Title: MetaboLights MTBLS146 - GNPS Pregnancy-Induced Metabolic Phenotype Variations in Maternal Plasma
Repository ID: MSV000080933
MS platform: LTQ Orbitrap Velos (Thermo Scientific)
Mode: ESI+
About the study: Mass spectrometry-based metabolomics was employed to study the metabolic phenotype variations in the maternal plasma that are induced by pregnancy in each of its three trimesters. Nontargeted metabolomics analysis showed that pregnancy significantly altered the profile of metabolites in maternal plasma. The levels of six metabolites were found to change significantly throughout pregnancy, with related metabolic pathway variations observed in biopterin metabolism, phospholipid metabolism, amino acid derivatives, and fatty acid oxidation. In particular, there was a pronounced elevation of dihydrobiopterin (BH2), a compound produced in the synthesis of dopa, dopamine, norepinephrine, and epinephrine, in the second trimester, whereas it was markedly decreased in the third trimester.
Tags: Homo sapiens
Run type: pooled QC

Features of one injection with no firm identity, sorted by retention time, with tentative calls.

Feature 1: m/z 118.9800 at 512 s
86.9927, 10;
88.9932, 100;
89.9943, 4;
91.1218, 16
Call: Reads as inorganic or metal-containing ion. This scan alone may not settle the call.

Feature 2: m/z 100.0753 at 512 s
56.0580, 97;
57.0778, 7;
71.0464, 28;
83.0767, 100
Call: Tentative composition C5H10NO+. This scan alone may not settle the call. Much of the strong signal is not assigned to this ion.

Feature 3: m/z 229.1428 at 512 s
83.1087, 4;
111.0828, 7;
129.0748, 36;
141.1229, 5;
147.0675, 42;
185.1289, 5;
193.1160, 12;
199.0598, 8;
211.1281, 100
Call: Tentative composition C12H21O4+. This scan alone may not settle the call. Much of the strong signal is not assigned to this ion.

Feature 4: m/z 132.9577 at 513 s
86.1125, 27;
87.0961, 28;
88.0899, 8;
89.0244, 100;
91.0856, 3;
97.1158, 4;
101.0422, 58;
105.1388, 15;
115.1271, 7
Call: Reads as inorganic or metal-containing ion. This scan alone may not settle the call.

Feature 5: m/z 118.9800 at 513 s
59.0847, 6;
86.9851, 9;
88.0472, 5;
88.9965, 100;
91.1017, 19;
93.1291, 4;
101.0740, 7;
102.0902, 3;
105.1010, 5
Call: Reads as inorganic or metal-containing ion. This scan alone may not settle the call.

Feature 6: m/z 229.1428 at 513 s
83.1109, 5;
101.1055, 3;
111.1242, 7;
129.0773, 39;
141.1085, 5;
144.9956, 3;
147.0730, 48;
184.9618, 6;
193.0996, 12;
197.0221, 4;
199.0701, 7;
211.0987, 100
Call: Tentative composition C12H21O4+. This scan alone may not settle the call. Much of the strong signal is not assigned to this ion.

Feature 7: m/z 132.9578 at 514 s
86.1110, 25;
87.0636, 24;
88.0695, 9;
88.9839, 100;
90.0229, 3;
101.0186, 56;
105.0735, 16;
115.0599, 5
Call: Reads as inorganic or metal-containing ion. This scan alone may not settle the call.

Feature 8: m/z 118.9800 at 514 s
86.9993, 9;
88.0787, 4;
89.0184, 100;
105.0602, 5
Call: Reads as inorganic or metal-containing ion. This scan alone may not settle the call.

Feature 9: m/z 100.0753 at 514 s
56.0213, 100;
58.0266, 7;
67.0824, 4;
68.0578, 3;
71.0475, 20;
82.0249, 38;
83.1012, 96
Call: Tentative composition C5H10NO+. This scan alone may not settle the call. Much of the strong signal is not assigned to this ion.

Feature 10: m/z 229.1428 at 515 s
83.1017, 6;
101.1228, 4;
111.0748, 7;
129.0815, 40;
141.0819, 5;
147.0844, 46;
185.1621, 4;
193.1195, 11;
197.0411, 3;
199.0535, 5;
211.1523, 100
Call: Tentative composition C12H21O4+. This scan alone may not settle the call. Much of the strong signal is not assigned to this ion.

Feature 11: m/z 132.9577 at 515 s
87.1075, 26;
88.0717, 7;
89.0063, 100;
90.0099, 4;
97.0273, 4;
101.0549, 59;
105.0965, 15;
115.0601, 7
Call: Reads as inorganic or metal-containing ion. This scan alone may not settle the call.

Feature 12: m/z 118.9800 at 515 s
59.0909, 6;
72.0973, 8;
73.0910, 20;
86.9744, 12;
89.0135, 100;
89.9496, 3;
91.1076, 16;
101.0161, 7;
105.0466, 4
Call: Reads as inorganic or metal-containing ion. This scan alone may not settle the call.

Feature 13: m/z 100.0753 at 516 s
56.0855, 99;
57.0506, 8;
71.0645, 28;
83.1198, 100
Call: Tentative composition C5H10NO+. Much of the strong signal is not assigned to this ion.

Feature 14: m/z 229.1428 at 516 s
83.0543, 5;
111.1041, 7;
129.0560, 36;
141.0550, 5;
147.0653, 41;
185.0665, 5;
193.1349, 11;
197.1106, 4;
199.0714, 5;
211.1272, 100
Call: Tentative composition C12H21O4+. This scan alone may not settle the call. Much of the strong signal is not assigned to this ion.

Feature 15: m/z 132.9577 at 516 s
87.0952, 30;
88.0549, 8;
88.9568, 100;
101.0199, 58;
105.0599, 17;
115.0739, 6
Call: Reads as inorganic or metal-containing ion. This scan alone may not settle the call.
